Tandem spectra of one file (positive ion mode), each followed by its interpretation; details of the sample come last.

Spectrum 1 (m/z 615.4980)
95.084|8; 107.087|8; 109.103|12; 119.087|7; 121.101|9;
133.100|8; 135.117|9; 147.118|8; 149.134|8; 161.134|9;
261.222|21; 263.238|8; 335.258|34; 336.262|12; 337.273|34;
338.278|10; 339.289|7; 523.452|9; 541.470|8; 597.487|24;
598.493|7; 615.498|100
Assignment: The ion is C39H67O5+. This scan alone may not settle the call. RT = 631 s

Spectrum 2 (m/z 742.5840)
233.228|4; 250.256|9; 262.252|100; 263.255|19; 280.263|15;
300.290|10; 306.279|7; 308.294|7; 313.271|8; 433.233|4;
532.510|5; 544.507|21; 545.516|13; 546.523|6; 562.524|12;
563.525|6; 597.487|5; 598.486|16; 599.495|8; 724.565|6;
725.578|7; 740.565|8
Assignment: The ion is C42H80NO9+. This scan alone may not settle the call. RT = 634 s

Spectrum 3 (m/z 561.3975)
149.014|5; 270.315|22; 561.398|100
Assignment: The ion is C28H58NaO9+. This ion alone may not settle the call. RT = 473 s

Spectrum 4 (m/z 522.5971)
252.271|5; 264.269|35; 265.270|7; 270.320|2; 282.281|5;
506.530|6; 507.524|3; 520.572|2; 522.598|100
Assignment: The ion is C36H76N+. This scan alone may not settle the call. RT = 683 s

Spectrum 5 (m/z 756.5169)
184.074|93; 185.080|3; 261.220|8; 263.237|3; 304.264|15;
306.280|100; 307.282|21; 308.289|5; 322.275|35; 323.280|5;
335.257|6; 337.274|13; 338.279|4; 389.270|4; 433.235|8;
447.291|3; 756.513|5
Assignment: Best ion formula, uncertain: C41H75NO9P+. RT = 595 s.
Chance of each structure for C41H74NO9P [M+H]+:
  0.13 CCCCCC=CCC=CCCCCCCCC(=O)NCCOP(=O)(O)OCC(COC(C)=O)OC(=O)CCCCC=CCCCCCCCCC
  0.07 CCCCCC=CCC=CCCCCCCCC(=O)NCCOP(=O)(O)OCC(COC(=O)CCCCC=CCCCCCCCCC)OC(C)=O
  0.07 CCCCC=CCCCCCCCC(=O)OC(COC(=O)CCC)COP(=O)(O)OCCNC(=O)CCCCCCCC=CCC=CCCCCC
  0.03 CCCCC=CCCCCCCCC(=O)OCC(COP(=O)(O)OCCNC(=O)CCCCCCCC=CCC=CCCCCC)OC(=O)CCC
  0.70 other
Peak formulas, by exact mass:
  184.074 C5H15NO4P+
  304.264 C20H34NO+
  306.280 C20H36NO+
  322.275 C20H36NO2+
  337.274 C21H37O3+
  433.235 C21H38O7P+
  756.513 C41H75NO9P+ (precursor)

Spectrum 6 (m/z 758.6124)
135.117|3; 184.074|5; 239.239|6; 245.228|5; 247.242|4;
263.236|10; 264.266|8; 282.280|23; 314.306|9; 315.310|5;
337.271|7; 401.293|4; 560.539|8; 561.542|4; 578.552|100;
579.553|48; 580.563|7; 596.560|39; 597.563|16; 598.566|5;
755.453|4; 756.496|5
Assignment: A weak lead: HexCer 37:1;O3, C43H83NO9, [M+H]+. RT = 657 s.
Peak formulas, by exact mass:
  247.242 C18H31+
  282.280 C18H36NO+
  314.306 C19H40NO2+
  561.542 C41H69+
  578.552 C37H72NO3+

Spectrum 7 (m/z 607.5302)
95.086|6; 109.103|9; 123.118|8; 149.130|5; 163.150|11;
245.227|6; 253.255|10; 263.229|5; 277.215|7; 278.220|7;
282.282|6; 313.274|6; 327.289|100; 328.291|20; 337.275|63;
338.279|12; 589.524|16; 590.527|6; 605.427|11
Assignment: Ranked ion formulas (unconfirmed): C38H71O5+, score 0.75. The first would be C38H70O5 as [M+H]+. If C38H71O5+: peaks explained: 337.275 C21H37O3+, 327.289 C20H39O3+, 313.274 C19H37O3+, 245.227 C18H29+, 123.118 C9H15+, 95.086 C7H11+. RT = 653 s

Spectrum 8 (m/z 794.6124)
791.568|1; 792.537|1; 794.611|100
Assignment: The ion is C44H85NNaO9+. This ion alone may not settle the call. RT = 677 s

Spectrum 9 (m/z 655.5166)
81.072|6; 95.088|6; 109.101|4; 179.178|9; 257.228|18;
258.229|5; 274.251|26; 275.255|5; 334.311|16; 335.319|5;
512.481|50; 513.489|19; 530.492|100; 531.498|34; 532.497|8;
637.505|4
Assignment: Ranked ion formulas (unconfirmed): C39H67N4O4+, score 0.23. RT = 594 s

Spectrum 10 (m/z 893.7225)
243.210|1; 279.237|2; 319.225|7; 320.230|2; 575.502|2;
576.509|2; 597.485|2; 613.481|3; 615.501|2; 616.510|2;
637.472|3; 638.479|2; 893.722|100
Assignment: Best ion formula, uncertain: C55H98NaO7+. RT = 688 s.
Peak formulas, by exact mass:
  319.225 C18H32NaO3+
  575.502 C35H68NaO4+
  613.481 C37H66NaO5+
  615.501 C39H67O5+
  616.510 C39H68O5+•
  893.722 C55H98NaO7+ (precursor)

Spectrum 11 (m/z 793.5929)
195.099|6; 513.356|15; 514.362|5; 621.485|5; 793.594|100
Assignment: Likely formula C48H82O7 ([M+Na]+, ion C48H82NaO7+). RT = 748 s.
Peak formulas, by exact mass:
  513.356 C30H50NaO5+
  621.485 C39H66NaO4+
  793.594 C48H82NaO7+ (precursor)

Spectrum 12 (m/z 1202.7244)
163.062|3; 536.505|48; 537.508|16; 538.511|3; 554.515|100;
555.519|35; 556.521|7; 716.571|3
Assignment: Best ion formula, uncertain: C58H108NO24+. Some main peaks are unassigned, so the spectrum may be mixed. RT = 561 s

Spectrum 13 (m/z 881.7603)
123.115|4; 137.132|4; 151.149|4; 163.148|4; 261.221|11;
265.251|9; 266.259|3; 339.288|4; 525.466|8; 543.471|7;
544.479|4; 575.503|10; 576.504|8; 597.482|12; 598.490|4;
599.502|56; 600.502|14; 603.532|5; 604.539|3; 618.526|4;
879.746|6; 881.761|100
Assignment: The ion is C57H101O6+. RT = 646 s

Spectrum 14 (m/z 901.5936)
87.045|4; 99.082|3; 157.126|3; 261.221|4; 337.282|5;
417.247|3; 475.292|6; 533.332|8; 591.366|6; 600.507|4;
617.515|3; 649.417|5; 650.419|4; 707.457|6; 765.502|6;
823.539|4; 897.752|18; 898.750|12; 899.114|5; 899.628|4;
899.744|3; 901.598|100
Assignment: Low-mass fragments fit 87.045 C4H7O2+. RT = 665 s

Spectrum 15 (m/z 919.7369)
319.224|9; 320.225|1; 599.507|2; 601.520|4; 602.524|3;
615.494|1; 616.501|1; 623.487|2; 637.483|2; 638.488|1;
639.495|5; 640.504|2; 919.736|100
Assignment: Best ion formula, uncertain: C57H100NaO7+. This spectrum alone may not be enough to confirm it. RT = 713 s

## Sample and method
Source given for the study: food metagenome
Acquired on: maXis
Study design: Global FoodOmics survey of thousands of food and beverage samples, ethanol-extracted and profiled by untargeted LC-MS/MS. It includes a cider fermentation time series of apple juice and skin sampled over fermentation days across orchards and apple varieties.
Material: food
Method: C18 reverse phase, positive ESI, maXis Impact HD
Extract: ethanol-water
Dataset: GFOP - Food - Plate1-26;28
MassIVE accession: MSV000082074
